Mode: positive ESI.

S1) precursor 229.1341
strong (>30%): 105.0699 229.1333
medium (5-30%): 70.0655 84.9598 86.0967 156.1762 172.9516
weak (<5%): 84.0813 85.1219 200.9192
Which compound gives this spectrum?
Best ion formula, uncertain: C14H17N2O+. Estimated probability 0.53. Elutes at 99 s.
Peak formulas, by exact mass: m/z 70.0655 C4H8N+; m/z 84.0813 C5H10N+; m/z 86.0967 C5H12N+; m/z 105.0699 C8H9+; m/z 229.1333 C14H17N2O+ (precursor)

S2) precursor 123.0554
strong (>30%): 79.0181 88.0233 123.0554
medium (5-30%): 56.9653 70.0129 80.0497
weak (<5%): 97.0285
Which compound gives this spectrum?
C6H7N2O+; most likely C6H6N2O as [M+H]+. No structure assigned. Elutes at 128 s.

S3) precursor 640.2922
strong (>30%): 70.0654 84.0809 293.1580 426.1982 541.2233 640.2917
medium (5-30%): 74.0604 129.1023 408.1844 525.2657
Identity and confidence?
C25H43N7NaO11+; most likely C25H43N7O11 as [M+Na]+. No structure assigned. This ion alone may not settle the call. Estimated probability 0.71. Elutes at 130 s.
Peak formulas, by exact mass: m/z 70.0654 C4H8N+; m/z 74.0604 C3H8NO+; m/z 84.0809 C5H10N+; m/z 129.1023 C6H13N2O+; m/z 541.2233 C20H34N6NaO10+ (loss of C5H9NO); m/z 640.2917 C25H43N7NaO11+ (precursor)

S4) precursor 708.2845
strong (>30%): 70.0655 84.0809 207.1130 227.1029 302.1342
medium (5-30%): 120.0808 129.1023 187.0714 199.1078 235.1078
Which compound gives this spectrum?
Small ions: 129.1023 C6H13N2O+, 120.0808 C8H10N+, 84.0809 C5H10N+, 70.0655 C4H8N+. Elutes at 134 s.

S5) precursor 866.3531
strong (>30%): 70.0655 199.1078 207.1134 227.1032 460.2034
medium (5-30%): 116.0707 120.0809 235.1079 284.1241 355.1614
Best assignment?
Best ion formula, uncertain: C36H52N9O16+. Estimated probability 0.89. Elutes at 139 s.
Peak formulas, by exact mass: m/z 70.0655 C4H8N+; m/z 116.0707 C5H10NO2+; m/z 120.0809 C8H10N+; m/z 199.1078 C9H15N2O3+; m/z 207.1134 C11H15N2O2+; m/z 235.1079 C12H15N2O3+; m/z 284.1241 C12H18N3O5+
Ranked candidates for C36H51N9O16 [M+H]+: CC(NC(=O)C(CO)NC(=O)CNC(=O)C(CCC(=O)O)NC(=O)C1CCCN1C(=O)C(CC(=O)O)NC(=O)CNC(=O)C(Cc1ccccc1)NC(=O)C(N)CO)C(=O)O (in silico), p=0.16; something else, p=0.84

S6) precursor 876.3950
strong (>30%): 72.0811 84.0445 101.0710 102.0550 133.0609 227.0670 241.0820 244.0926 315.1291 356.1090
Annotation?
C35H58N9O17+; most likely C35H57N9O17 as [M+H]+. No structure assigned. Estimated probability 0.88. Elutes at 139 s.
Peak formulas, by exact mass: m/z 72.0811 C4H10N+; m/z 84.0445 C4H6NO+; m/z 101.0710 C4H9N2O+; m/z 102.0550 C4H8NO2+; m/z 133.0609 C4H9N2O3+; m/z 241.0820 C10H13N2O5+; m/z 244.0926 C9H14N3O5+; m/z 356.1090 C14H18N3O8+

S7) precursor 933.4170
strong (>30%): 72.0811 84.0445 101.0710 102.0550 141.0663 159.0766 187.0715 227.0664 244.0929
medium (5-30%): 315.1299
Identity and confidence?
Best ion formula, uncertain: C37H61N10O18+. Estimated probability 0.65. Elutes at 143 s.
Peak formulas, by exact mass: m/z 72.0811 C4H10N+; m/z 84.0445 C4H6NO+; m/z 101.0710 C4H9N2O+; m/z 102.0550 C4H8NO2+; m/z 141.0663 C6H9N2O2+; m/z 159.0766 C6H11N2O3+; m/z 187.0715 C7H11N2O4+; m/z 227.0664 C9H11N2O5+; m/z 244.0929 C9H14N3O5+

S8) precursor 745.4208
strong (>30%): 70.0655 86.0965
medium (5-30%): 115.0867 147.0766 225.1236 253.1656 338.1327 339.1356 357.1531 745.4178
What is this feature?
Best ion formula, uncertain: C31H57N10O11+. Estimated probability 0.57. Elutes at 147 s.
Peak formulas, by exact mass: m/z 70.0655 C4H8N+; m/z 86.0965 C5H12N+; m/z 115.0867 C5H11N2O+; m/z 147.0766 C5H11N2O3+; m/z 225.1236 C11H17N2O3+; m/z 338.1327 C11H16N9O4+; m/z 745.4178 C31H57N10O11+ (precursor)

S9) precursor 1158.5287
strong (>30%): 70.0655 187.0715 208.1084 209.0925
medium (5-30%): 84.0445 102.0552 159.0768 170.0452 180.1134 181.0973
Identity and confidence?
Small ions: 170.0452 C7H8NO4+, 159.0768 C6H11N2O3+, 102.0552 C4H8NO2+, 84.0445 C4H6NO+, 70.0655 C4H8N+. Elutes at 149 s.

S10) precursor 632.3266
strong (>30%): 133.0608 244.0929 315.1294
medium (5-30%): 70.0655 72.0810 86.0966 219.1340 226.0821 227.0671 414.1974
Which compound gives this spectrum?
C26H46N7O11+; most likely C26H45N7O11 as [M+H]+. No structure assigned. Estimated probability 0.80. Elutes at 154 s.
Peak formulas, by exact mass: m/z 70.0655 C4H8N+; m/z 72.0810 C4H10N+; m/z 86.0966 C5H12N+; m/z 133.0608 C4H9N2O3+; m/z 219.1340 C9H19N2O4+; m/z 226.0821 C9H12N3O4+; m/z 244.0929 C9H14N3O5+

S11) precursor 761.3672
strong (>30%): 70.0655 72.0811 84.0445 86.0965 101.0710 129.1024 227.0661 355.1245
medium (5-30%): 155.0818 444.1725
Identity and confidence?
Best ion formula, uncertain: C31H53N8O14+. Estimated probability 0.67. Elutes at 156 s.
Peak formulas, by exact mass: m/z 70.0655 C4H8N+; m/z 72.0811 C4H10N+; m/z 84.0445 C4H6NO+; m/z 86.0965 C5H12N+; m/z 101.0710 C4H9N2O+; m/z 129.1024 C6H13N2O+; m/z 155.0818 C7H11N2O2+; m/z 227.0661 C9H11N2O5+

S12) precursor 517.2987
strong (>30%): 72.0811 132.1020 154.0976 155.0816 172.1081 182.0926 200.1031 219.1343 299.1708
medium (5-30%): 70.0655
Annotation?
C22H41N6O8+; most likely C22H40N6O8 as [M+H]+. No structure assigned. Estimated probability 0.74. Elutes at 156 s.
Peak formulas, by exact mass: m/z 70.0655 C4H8N+; m/z 72.0811 C4H10N+; m/z 132.1020 C6H14NO2+; m/z 154.0976 C7H12N3O+; m/z 155.0816 C7H11N2O2+; m/z 172.1081 C7H14N3O2+; m/z 182.0926 C8H12N3O2+; m/z 200.1031 C8H14N3O3+; m/z 219.1343 C9H19N2O4+
Ranked candidates for C22H40N6O8 [M+H]+: CC(C)CC(NC(=O)C(CO)NC(=O)C(NC(=O)C(C)NC(=O)C(N)CCC(N)=O)C(C)C)C(=O)O (in silico), p=0.12; something else, p=0.88

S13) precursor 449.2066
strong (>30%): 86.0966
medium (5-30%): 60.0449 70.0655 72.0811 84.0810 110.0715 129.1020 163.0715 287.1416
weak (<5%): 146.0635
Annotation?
Candidate ion formulas, none certain: C18H33N4O7S+ (score 0.20, explains 96%). Small ions: 110.0715 C5H8N3+, 86.0966 C5H12N+, 84.0810 C5H10N+, 72.0811 C4H10N+, 70.0655 C4H8N+, 60.0449 C2H6NO+. Elutes at 158 s.

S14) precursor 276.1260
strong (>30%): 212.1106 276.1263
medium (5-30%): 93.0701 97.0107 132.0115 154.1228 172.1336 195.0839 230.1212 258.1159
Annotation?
Tentatively 2-(7-carboxyheptyl)-1,3-thiazolidine-4-carboxylic acid, O=C(O)CCCCCCCC1NC(C(=O)O)CS1 (C12H21NO4S, [M+H]+). Estimated probability 0.68. Elutes at 168 s.
Peak formulas, by exact mass: m/z 93.0701 C7H9+; m/z 97.0107 C5H5S+; m/z 132.0115 C4H6NO2S+; m/z 154.1228 C9H16NO+; m/z 172.1336 C9H18NO2+; m/z 195.0839 C11H15OS+ (loss of CH7NO3); m/z 212.1106 C11H18NOS+ (loss of CH2O2 + H2O); m/z 230.1212 C11H20NO2S+ (loss of CH2O2); m/z 258.1159 C12H20NO3S+ (loss of H2O); m/z 276.1263 C12H22NO4S+ (precursor)
Ranked candidates for C12H21NO4S [M+H]+: 2-(7-carboxyheptyl)-1,3-thiazolidine-4-carboxylic acid, O=C(O)CCCCCCCC1NC(C(=O)O)CS1, p=0.68; something else, p=0.32

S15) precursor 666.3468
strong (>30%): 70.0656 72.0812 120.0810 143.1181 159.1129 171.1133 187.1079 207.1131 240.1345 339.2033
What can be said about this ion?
Small ions: 171.1133 C8H15N2O2+, 159.1129 C7H15N2O2+, 143.1181 C7H15N2O+, 120.0810 C8H10N+, 72.0812 C4H10N+, 70.0656 C4H8N+. Elutes at 174 s.

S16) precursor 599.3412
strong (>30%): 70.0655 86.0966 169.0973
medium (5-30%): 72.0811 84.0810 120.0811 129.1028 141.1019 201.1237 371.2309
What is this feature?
C27H47N6O9+; most likely C27H46N6O9 as [M+H]+. No structure assigned. This scan alone may not settle the call. Estimated probability 0.84. Elutes at 181 s.
Peak formulas, by exact mass: m/z 70.0655 C4H8N+; m/z 72.0811 C4H10N+; m/z 84.0810 C5H10N+; m/z 86.0966 C5H12N+; m/z 120.0811 C8H10N+; m/z 129.1028 C6H13N2O+; m/z 141.1019 C7H13N2O+; m/z 169.0973 C8H13N2O2+; m/z 201.1237 C9H17N2O3+

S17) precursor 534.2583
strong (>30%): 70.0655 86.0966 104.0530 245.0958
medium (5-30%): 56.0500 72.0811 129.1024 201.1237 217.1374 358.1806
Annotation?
Small ions: 129.1024 C6H13N2O+, 86.0966 C5H12N+, 72.0811 C4H10N+, 70.0655 C4H8N+, 56.0500 C3H6N+. Elutes at 184 s.

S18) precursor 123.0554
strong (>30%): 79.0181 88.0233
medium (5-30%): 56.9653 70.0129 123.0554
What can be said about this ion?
C6H7N2O+; most likely C6H6N2O as [M+H]+. No structure assigned. Elutes at 192 s.

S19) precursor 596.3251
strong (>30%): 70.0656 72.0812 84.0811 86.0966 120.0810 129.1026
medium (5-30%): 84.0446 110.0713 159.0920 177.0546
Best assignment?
Small ions: 159.0920 C10H11N2+, 129.1026 C6H13N2O+, 120.0810 C8H10N+, 110.0713 C5H8N3+, 86.0966 C5H12N+, 84.0811 C5H10N+, 84.0446 C4H6NO+, 72.0812 C4H10N+, 70.0656 C4H8N+. Elutes at 202 s.

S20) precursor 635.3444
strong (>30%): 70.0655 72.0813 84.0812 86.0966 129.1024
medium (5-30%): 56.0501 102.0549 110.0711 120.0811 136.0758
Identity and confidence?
Small ions: 136.0758 C8H10NO+, 129.1024 C6H13N2O+, 120.0811 C8H10N+, 110.0711 C5H8N3+, 102.0549 C4H8NO2+, 86.0966 C5H12N+, 84.0812 C5H10N+, 72.0813 C4H10N+, 70.0655 C4H8N+, 56.0501 C3H6N+. Elutes at 205 s.

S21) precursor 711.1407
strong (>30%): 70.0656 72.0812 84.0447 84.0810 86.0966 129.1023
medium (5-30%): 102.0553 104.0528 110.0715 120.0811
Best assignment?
Small ions: 129.1023 C6H13N2O+, 120.0811 C8H10N+, 110.0715 C5H8N3+, 102.0553 C4H8NO2+, 86.0966 C5H12N+, 84.0810 C5H10N+, 84.0447 C4H6NO+, 72.0812 C4H10N+, 70.0656 C4H8N+. Elutes at 221 s.

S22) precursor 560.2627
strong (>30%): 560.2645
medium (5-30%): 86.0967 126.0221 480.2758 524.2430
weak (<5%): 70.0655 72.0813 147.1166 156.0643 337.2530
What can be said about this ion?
Mass differences fit 2 H2O to 524.2430. Small ions: 147.1166 C11H15+, 86.0967 C5H12N+, 72.0813 C4H10N+, 70.0655 C4H8N+. Elutes at 224 s.

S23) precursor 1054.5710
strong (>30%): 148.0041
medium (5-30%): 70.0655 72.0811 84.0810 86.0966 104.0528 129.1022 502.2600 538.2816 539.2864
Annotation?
Composition C52H90N2NaO14S2+; not identified further. What was isolated is the M+1 isotope of that ion. Estimated probability 0.97. Elutes at 225 s.

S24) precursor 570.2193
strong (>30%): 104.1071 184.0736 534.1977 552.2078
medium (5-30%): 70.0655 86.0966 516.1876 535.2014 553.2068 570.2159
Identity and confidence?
Candidate ion formulas, none certain: C26H36NO13+ (score 0.82, explains 74%). If right, neutral C26H35NO13, [M+H]+. Assuming C26H36NO13+: main product ions: 552.2078 C26H34NO12+, 534.1977 C26H32NO11+, 516.1876 C26H30NO10+, 104.1071 C5H14NO+, 86.0966 C5H12N+, 70.0655 C4H8N+. Mass differences fit H2O to 552.2078, 2 H2O to 534.1977, 3 H2O to 516.1876. Elutes at 225 s.

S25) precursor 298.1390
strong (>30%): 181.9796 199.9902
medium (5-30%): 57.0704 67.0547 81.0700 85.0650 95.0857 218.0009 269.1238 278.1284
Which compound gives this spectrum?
Small ions: 95.0857 C7H11+, 85.0650 C5H9O+, 81.0700 C6H9+, 67.0547 C5H7+, 57.0704 C4H9+. Elutes at 226 s.

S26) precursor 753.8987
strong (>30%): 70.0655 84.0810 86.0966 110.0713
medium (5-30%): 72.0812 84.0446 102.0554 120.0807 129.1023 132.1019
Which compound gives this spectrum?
Small ions: 132.1019 C6H14NO2+, 129.1023 C6H13N2O+, 120.0807 C8H10N+, 110.0713 C5H8N3+, 102.0554 C4H8NO2+, 86.0966 C5H12N+, 84.0810 C5H10N+, 84.0446 C4H6NO+, 72.0812 C4H10N+, 70.0655 C4H8N+. Elutes at 233 s.

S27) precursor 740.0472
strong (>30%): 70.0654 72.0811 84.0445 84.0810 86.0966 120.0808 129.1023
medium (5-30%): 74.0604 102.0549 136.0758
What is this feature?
Small ions: 136.0758 C8H10NO+, 129.1023 C6H13N2O+, 120.0808 C8H10N+, 102.0549 C4H8NO2+, 86.0966 C5H12N+, 84.0810 C5H10N+, 84.0445 C4H6NO+, 74.0604 C3H8NO+, 72.0811 C4H10N+, 70.0654 C4H8N+. Elutes at 234 s.

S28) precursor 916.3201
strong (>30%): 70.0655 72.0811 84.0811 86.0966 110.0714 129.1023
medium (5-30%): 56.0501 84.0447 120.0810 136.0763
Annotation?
Small ions: 136.0763 C8H10NO+, 129.1023 C6H13N2O+, 120.0810 C8H10N+, 110.0714 C5H8N3+, 86.0966 C5H12N+, 84.0811 C5H10N+, 84.0447 C4H6NO+, 72.0811 C4H10N+, 70.0655 C4H8N+, 56.0501 C3H6N+. Elutes at 238 s.

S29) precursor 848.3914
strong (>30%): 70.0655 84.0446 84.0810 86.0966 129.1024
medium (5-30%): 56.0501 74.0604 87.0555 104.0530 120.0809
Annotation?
Small ions: 129.1024 C6H13N2O+, 120.0809 C8H10N+, 87.0555 C3H7N2O+, 86.0966 C5H12N+, 84.0810 C5H10N+, 84.0446 C4H6NO+, 74.0604 C3H8NO+, 70.0655 C4H8N+, 56.0501 C3H6N+. Elutes at 240 s.

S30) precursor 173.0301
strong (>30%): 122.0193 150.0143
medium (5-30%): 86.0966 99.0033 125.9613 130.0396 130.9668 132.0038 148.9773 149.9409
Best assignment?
No annotation. Elutes at 244 s.

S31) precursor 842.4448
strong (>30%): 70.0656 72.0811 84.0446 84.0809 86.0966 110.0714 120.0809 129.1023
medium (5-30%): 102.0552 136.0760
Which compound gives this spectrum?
Small ions: 136.0760 C8H10NO+, 129.1023 C6H13N2O+, 120.0809 C8H10N+, 110.0714 C5H8N3+, 102.0552 C4H8NO2+, 86.0966 C5H12N+, 84.0809 C5H10N+, 84.0446 C4H6NO+, 72.0811 C4H10N+, 70.0656 C4H8N+. Elutes at 247 s.

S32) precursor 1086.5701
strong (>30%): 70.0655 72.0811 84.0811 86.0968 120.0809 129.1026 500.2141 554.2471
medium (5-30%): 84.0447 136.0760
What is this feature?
Small ions: 136.0760 C8H10NO+, 129.1026 C6H13N2O+, 120.0809 C8H10N+, 86.0968 C5H12N+, 84.0811 C5H10N+, 84.0447 C4H6NO+, 72.0811 C4H10N+, 70.0655 C4H8N+. Elutes at 250 s.

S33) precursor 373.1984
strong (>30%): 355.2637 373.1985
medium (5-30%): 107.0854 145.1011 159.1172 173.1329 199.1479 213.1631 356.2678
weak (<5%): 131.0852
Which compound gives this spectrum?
C20H30NaO5+; most likely C20H30O5 as [M+Na]+. No structure assigned. Elutes at 256 s.

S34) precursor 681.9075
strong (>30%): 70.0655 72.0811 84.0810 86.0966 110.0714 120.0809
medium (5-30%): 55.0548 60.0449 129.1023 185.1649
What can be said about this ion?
Small ions: 129.1023 C6H13N2O+, 120.0809 C8H10N+, 110.0714 C5H8N3+, 86.0966 C5H12N+, 84.0810 C5H10N+, 72.0811 C4H10N+, 70.0655 C4H8N+, 60.0449 C2H6NO+, 55.0548 C4H7+. Elutes at 263 s.
